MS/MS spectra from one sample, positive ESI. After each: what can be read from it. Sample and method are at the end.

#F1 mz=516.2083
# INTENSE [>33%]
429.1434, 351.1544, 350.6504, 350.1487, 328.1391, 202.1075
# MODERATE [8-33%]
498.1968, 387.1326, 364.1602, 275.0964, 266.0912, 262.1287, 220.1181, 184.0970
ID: Losses from the precursor: H2O to 498.1968. RT = 4.2 min

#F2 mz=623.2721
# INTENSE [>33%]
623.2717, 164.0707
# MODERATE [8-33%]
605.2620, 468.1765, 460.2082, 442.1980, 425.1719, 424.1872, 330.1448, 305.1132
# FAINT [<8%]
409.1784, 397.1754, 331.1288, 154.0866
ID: Tentative composition C32H39N4O9+. RT = 4.4 min.
Peak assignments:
- 623.2717: precursor
- 605.2620: C32H37N4O8+
- 468.1765: C24H26N3O7+
- 460.2082: C23H30N3O7+
- 442.1980: C23H28N3O6+
- 425.1719: C23H25N2O6+
- 424.1872: C23H26N3O5+
- 397.1754: C22H25N2O5+
- 331.1288: C17H19N2O5+
- 330.1448: C17H20N3O4+
- 305.1132: C15H17N2O5+
- 164.0707: C9H10NO2+
- 154.0866: C8H12NO2+

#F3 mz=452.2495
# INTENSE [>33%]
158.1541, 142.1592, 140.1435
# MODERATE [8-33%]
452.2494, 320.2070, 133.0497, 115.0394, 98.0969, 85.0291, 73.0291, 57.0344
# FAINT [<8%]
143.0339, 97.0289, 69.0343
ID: Tentative composition C20H38NO10+. RT = 4.2 min.
Peak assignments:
- 452.2494: precursor
- 320.2070: C15H30NO6+
- 158.1541: C9H20NO+
- 143.0339: C6H7O4+
- 142.1592: C9H20N+
- 140.1435: C9H18N+
- 133.0497: C5H9O4+
- 115.0394: C5H7O3+
- 98.0969: C6H12N+
- 97.0289: C5H5O2+
- 85.0291: C4H5O2+
- 73.0291: C3H5O2+
- 57.0344: C3H5O+

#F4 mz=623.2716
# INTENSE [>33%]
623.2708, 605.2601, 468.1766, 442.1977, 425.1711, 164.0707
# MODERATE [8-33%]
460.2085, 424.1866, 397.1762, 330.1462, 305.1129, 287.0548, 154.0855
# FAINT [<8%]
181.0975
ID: Tentative composition C32H39N4O9+. RT = 4.3 min.
Peak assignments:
- 623.2708: precursor
- 605.2601: C32H37N4O8+
- 468.1766: C24H26N3O7+
- 460.2085: C23H30N3O7+
- 442.1977: C23H28N3O6+
- 425.1711: C23H25N2O6+
- 424.1866: C23H26N3O5+
- 397.1762: C22H25N2O5+
- 330.1462: C17H20N3O4+
- 305.1129: C15H17N2O5+
- 287.0548: C15H11O6+
- 181.0975: C9H13N2O2+
- 164.0707: C9H10NO2+
- 154.0855: C8H12NO2+

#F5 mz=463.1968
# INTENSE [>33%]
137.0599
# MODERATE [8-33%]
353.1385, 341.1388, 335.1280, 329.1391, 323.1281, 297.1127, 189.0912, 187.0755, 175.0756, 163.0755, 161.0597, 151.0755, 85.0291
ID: Tentative composition C24H31O9+. RT = 4.2 min.
Peak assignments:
- 353.1385: C21H21O5+
- 341.1388: C20H21O5+
- 335.1280: C21H19O4+
- 329.1391: C19H21O5+
- 297.1127: C18H17O4+
- 189.0912: C12H13O2+
- 187.0755: C12H11O2+
- 175.0756: C11H11O2+
- 163.0755: C10H11O2+
- 161.0597: C10H9O2+
- 151.0755: C9H11O2+
- 137.0599: C8H9O2+
- 85.0291: C4H5O2+

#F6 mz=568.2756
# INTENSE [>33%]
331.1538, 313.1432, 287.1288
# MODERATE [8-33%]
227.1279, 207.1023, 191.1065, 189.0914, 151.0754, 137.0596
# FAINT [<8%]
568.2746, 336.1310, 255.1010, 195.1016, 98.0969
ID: Ion C28H42NO11+, likely [M+NH4]+ of C28H38O11; structure open. RT = 4.4 min.
Peak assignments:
- 568.2746: precursor
- 331.1538: C19H23O5+
- 313.1432: C19H21O4+
- 287.1288: C17H19O4+
- 255.1010: C16H15O3+
- 227.1279: C12H19O4+
- 207.1023: C12H15O3+
- 195.1016: C11H15O3+
- 191.1065: C12H15O2+
- 189.0914: C12H13O2+
- 151.0754: C9H11O2+
- 137.0596: C8H9O2+

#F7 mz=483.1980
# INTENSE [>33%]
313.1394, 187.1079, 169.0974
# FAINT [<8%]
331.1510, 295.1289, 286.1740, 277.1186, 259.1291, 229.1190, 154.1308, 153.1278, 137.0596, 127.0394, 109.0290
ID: Tentative composition C22H31N2O10+. Another ion of the same compound would help confirm this. RT = 4.4 min.
Peak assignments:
- 331.1510: C14H23N2O7+
- 313.1394: C14H21N2O6+
- 295.1289: C14H19N2O5+
- 229.1190: C10H17N2O4+
- 187.1079: C8H15N2O3+
- 169.0974: C8H13N2O2+
- 153.1278: C10H17O+
- 137.0596: C8H9O2+
- 127.0394: C6H7O3+
- 109.0290: C6H5O2+

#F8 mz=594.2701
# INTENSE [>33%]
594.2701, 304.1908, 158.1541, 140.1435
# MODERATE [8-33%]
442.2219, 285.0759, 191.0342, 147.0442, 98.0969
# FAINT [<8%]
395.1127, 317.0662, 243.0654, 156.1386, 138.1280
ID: Ion C33H40NO9+, likely [M+H]+ of C33H39NO9; structure open. RT = 4.0 min.
Peak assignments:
- 594.2701: precursor
- 442.2219: C25H32NO6+
- 395.1127: C22H19O7+
- 317.0662: C16H13O7+
- 304.1908: C18H26NO3+
- 285.0759: C16H13O5+
- 191.0342: C10H7O4+
- 158.1541: C9H20NO+
- 156.1386: C9H18NO+
- 147.0442: C9H7O2+
- 140.1435: C9H18N+
- 138.1280: C9H16N+
- 98.0969: C6H12N+

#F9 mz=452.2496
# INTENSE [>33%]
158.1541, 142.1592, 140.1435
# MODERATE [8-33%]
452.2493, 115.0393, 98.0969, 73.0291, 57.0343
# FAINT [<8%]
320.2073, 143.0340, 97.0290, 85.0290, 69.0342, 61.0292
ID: Tentative composition C20H38NO10+. RT = 4.1 min.
Peak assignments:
- 452.2493: precursor
- 320.2073: C15H30NO6+
- 158.1541: C9H20NO+
- 143.0340: C6H7O4+
- 142.1592: C9H20N+
- 140.1435: C9H18N+
- 115.0393: C5H7O3+
- 98.0969: C6H12N+
- 97.0290: C5H5O2+
- 73.0291: C3H5O2+
- 57.0343: C3H5O+

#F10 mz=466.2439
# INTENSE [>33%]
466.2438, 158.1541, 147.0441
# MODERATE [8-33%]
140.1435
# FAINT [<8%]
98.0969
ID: Tentative composition C24H36NO8+. RT = 4.0 min.
Peak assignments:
- 466.2438: precursor
- 158.1541: C9H20NO+
- 147.0441: C9H7O2+
- 140.1435: C9H18N+
- 98.0969: C6H12N+

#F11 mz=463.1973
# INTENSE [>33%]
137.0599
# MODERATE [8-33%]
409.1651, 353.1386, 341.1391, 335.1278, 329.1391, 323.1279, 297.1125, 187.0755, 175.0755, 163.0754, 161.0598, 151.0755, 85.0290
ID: Tentative composition C24H31O9+. RT = 4.2 min.
Peak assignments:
- 409.1651: C24H25O6+
- 353.1386: C21H21O5+
- 341.1391: C20H21O5+
- 335.1278: C21H19O4+
- 329.1391: C19H21O5+
- 297.1125: C18H17O4+
- 187.0755: C12H11O2+
- 175.0755: C11H11O2+
- 163.0754: C10H11O2+
- 161.0598: C10H9O2+
- 151.0755: C9H11O2+
- 137.0599: C8H9O2+
- 85.0290: C4H5O2+

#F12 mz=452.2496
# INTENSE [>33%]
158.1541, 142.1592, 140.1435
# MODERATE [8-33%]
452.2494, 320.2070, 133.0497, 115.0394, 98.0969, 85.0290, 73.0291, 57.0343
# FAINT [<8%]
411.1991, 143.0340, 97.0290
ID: Tentative composition C20H38NO10+. RT = 4.2 min.
Peak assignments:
- 452.2494: precursor
- 320.2070: C15H30NO6+
- 158.1541: C9H20NO+
- 143.0340: C6H7O4+
- 142.1592: C9H20N+
- 140.1435: C9H18N+
- 133.0497: C5H9O4+
- 115.0394: C5H7O3+
- 98.0969: C6H12N+
- 97.0290: C5H5O2+
- 85.0290: C4H5O2+
- 73.0291: C3H5O2+
- 57.0343: C3H5O+

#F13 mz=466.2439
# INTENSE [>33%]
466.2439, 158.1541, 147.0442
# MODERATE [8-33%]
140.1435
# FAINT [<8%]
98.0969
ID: Tentative composition C24H36NO8+. RT = 4.0 min.
Peak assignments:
- 466.2439: precursor
- 158.1541: C9H20NO+
- 147.0442: C9H7O2+
- 140.1435: C9H18N+
- 98.0969: C6H12N+

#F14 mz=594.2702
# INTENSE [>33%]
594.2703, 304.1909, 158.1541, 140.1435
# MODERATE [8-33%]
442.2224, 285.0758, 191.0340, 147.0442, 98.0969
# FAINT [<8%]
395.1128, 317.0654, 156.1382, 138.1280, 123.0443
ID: Ion C33H40NO9+, likely [M+H]+ of C33H39NO9; structure open. RT = 4.0 min.
Peak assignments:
- 594.2703: precursor
- 442.2224: C25H32NO6+
- 395.1128: C22H19O7+
- 317.0654: C16H13O7+
- 304.1909: C18H26NO3+
- 285.0758: C16H13O5+
- 191.0340: C10H7O4+
- 158.1541: C9H20NO+
- 156.1382: C9H18NO+
- 147.0442: C9H7O2+
- 140.1435: C9H18N+
- 138.1280: C9H16N+
- 98.0969: C6H12N+

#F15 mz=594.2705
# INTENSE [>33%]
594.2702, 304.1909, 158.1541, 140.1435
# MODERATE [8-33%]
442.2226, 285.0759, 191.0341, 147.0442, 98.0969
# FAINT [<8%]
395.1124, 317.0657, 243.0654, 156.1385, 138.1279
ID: Ion C33H40NO9+, likely [M+H]+ of C33H39NO9; structure open. RT = 4.2 min.
Peak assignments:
- 594.2702: precursor
- 442.2226: C25H32NO6+
- 395.1124: C22H19O7+
- 317.0657: C16H13O7+
- 304.1909: C18H26NO3+
- 285.0759: C16H13O5+
- 191.0341: C10H7O4+
- 158.1541: C9H20NO+
- 147.0442: C9H7O2+
- 140.1435: C9H18N+
- 138.1279: C9H16N+
- 98.0969: C6H12N+

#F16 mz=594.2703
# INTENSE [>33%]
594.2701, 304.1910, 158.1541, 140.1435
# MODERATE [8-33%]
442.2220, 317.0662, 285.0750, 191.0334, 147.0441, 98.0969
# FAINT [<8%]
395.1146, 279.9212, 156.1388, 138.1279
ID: Ion C33H40NO9+, likely [M+H]+ of C33H39NO9; structure open. RT = 4.2 min.
Peak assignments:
- 594.2701: precursor
- 442.2220: C25H32NO6+
- 395.1146: C22H19O7+
- 317.0662: C16H13O7+
- 304.1910: C18H26NO3+
- 285.0750: C16H13O5+
- 191.0334: C10H7O4+
- 158.1541: C9H20NO+
- 147.0441: C9H7O2+
- 140.1435: C9H18N+
- 138.1279: C9H16N+
- 98.0969: C6H12N+

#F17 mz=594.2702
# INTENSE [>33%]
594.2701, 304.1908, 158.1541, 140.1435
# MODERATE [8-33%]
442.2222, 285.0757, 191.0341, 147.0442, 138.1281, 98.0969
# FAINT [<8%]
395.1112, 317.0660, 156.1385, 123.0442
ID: Ion C33H40NO9+, likely [M+H]+ of C33H39NO9; structure open. RT = 4.1 min.
Peak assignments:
- 594.2701: precursor
- 442.2222: C25H32NO6+
- 395.1112: C22H19O7+
- 317.0660: C16H13O7+
- 304.1908: C18H26NO3+
- 285.0757: C16H13O5+
- 191.0341: C10H7O4+
- 158.1541: C9H20NO+
- 156.1385: C9H18NO+
- 147.0442: C9H7O2+
- 140.1435: C9H18N+
- 138.1281: C9H16N+
- 98.0969: C6H12N+

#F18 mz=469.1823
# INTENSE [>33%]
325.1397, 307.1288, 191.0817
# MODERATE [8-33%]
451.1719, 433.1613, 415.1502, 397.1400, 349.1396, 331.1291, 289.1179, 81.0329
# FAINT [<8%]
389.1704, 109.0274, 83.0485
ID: Tentative composition C21H29N2O10+. RT = 4.4 min.
Peak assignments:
- 451.1719: C21H27N2O9+
- 433.1613: C21H25N2O8+
- 415.1502: C21H23N2O7+
- 397.1400: C21H21N2O6+
- 389.1704: C20H25N2O6+
- 349.1396: C17H21N2O6+
- 331.1291: C17H19N2O5+
- 325.1397: C15H21N2O6+
- 307.1288: C15H19N2O5+
- 289.1179: C15H17N2O4+
- 191.0817: C10H11N2O2+
- 83.0485: C5H7O+
- 81.0329: C5H5O+

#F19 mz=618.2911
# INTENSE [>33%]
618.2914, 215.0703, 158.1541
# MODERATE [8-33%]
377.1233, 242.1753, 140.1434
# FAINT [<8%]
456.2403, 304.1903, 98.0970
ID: Ranked ion formulas (unconfirmed): C32H44NO11+ (100% of fragment height). Under C32H44NO11+: peaks explained: 377.1233 C19H21O8+, 304.1903 C18H26NO3+, 242.1753 C13H24NO3+, 215.0703 C13H11O3+, 158.1541 C9H20NO+. RT = 4.1 min

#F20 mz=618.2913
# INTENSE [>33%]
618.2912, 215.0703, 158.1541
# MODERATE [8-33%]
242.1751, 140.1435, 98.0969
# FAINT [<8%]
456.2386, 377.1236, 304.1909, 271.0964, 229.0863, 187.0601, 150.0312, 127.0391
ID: Ranked ion formulas (unconfirmed): C32H44NO11+ (100% of fragment height). Under C32H44NO11+: assigned ions: 456.2386 C26H34NO6+, 377.1236 C19H21O8+, 304.1909 C18H26NO3+, 271.0964 C16H15O4+, 242.1751 C13H24NO3+, 229.0863 C14H13O3+, 215.0703 C13H11O3+, 158.1541 C9H20NO+. RT = 4.2 min

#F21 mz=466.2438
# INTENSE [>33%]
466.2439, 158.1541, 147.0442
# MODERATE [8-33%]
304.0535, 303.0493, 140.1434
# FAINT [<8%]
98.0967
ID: Ion C24H36NO8+, likely [M+H]+ of C24H35NO8; structure open. RT = 4.0 min.
Peak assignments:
- 466.2439: precursor
- 158.1541: C9H20NO+
- 147.0442: C9H7O2+
- 140.1434: C9H18N+
- 98.0967: C6H12N+
Possible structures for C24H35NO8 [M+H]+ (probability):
- CC(CC1CCCCN1C)OC(=O)C=Cc1ccc(OC2OC(CO)C(O)C(O)C2O)cc1 (in silico), p=0.14
- none of these, p=0.86

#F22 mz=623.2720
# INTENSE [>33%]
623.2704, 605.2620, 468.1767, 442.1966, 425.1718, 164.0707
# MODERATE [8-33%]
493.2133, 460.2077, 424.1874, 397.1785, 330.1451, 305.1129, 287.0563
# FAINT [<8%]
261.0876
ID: Tentative composition C32H39N4O9+. RT = 4.3 min.
Peak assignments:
- 623.2704: precursor
- 605.2620: C32H37N4O8+
- 493.2133: C31H29N2O4+
- 468.1767: C24H26N3O7+
- 460.2077: C23H30N3O7+
- 442.1966: C23H28N3O6+
- 425.1718: C23H25N2O6+
- 424.1874: C23H26N3O5+
- 330.1451: C17H20N3O4+
- 305.1129: C15H17N2O5+
- 261.0876: C13H13N2O4+
- 164.0707: C9H10NO2+

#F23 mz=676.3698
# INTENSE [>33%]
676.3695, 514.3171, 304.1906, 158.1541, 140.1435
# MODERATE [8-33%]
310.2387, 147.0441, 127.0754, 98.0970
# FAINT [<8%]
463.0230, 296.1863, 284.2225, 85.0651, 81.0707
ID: Ranked ion formulas (unconfirmed): C36H54NO11+ (97% of fragment height). Under C36H54NO11+: assigned ions: 514.3171 C30H44NO6+, 310.2387 C18H32NO3+, 304.1906 C18H26NO3+, 296.1863 C16H26NO4+, 284.2225 C16H30NO3+, 158.1541 C9H20NO+, 147.0441 C9H7O2+, 127.0754 C7H11O2+, 85.0651 C5H9O+, 81.0707 C6H9+. Losses from the precursor: C6H10O5 to 514.3171. RT = 4.4 min

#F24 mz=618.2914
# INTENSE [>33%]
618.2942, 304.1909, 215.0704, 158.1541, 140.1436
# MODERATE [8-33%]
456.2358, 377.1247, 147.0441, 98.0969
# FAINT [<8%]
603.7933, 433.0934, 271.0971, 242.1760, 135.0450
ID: Ranked ion formulas (unconfirmed): C32H44NO11+ (86% of fragment height). Under C32H44NO11+: fragment formulas: 377.1247 C19H21O8+, 304.1909 C18H26NO3+, 242.1760 C13H24NO3+, 215.0704 C13H11O3+, 158.1541 C9H20NO+, 147.0441 C9H7O2+. RT = 4.2 min

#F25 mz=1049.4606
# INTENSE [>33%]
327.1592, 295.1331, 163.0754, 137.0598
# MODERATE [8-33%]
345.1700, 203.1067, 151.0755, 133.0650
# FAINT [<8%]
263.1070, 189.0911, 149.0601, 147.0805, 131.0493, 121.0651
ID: Tentative composition C52H73O22+. RT = 4.5 min.
Peak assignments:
- 345.1700: C20H25O5+
- 327.1592: C20H23O4+
- 295.1331: C19H19O3+
- 263.1070: C18H15O2+
- 203.1067: C13H15O2+
- 189.0911: C12H13O2+
- 163.0754: C10H11O2+
- 151.0755: C9H11O2+
- 137.0598: C8H9O2+
- 133.0650: C9H9O+
Possible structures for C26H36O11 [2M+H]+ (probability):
- Secoisolariciresinol monoglucoside, COc1cc(CC(CO)C(COC2OC(CO)C(O)C(O)C2O)Cc2ccc(O)c(OC)c2)ccc1O, p=0.30
- COc1cc(CC(CO)C(CO)Cc2ccc(OC3OC(CO)C(O)C(O)C3O)c(OC)c2)ccc1O, p=0.03
- none of these, p=0.67

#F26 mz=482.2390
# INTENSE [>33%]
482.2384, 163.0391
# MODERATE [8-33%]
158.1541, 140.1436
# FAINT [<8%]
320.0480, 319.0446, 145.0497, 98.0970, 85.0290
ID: Ranked ion formulas (unconfirmed): C24H36NO9+ (88% of fragment height); C25H40NO4S2+ (88% of fragment height). Under C24H36NO9+: fragments: 163.0391 C9H7O3+, 158.1541 C9H20NO+. RT = 4.0 min

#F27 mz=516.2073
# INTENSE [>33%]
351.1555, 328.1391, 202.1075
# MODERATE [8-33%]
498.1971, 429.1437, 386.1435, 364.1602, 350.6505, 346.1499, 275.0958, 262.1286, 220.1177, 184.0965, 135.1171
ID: Losses from the precursor: H2O to 498.1971. By mass alone: 135.1171 C10H15+. RT = 4.3 min

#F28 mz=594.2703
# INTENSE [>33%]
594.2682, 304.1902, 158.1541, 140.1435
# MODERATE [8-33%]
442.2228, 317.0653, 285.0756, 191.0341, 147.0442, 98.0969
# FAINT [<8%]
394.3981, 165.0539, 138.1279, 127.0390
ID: Ion C33H40NO9+, likely [M+H]+ of C33H39NO9; structure open. RT = 4.2 min.
Peak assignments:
- 594.2682: precursor
- 442.2228: C25H32NO6+
- 317.0653: C16H13O7+
- 304.1902: C18H26NO3+
- 285.0756: C16H13O5+
- 191.0341: C10H7O4+
- 165.0539: C9H9O3+
- 158.1541: C9H20NO+
- 147.0442: C9H7O2+
- 140.1435: C9H18N+
- 138.1279: C9H16N+
- 127.0390: C6H7O3+
- 98.0969: C6H12N+

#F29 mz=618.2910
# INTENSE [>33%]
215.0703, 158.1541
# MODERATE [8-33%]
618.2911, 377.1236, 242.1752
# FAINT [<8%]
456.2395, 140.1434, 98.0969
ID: Ranked ion formulas (unconfirmed): C32H44NO11+ (100% of fragment height). Under C32H44NO11+: assigned ions: 377.1236 C19H21O8+, 242.1752 C13H24NO3+, 215.0703 C13H11O3+, 158.1541 C9H20NO+. RT = 4.1 min

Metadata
Source: Picea glauca
Instrument: Orbitrap Fusion
Sample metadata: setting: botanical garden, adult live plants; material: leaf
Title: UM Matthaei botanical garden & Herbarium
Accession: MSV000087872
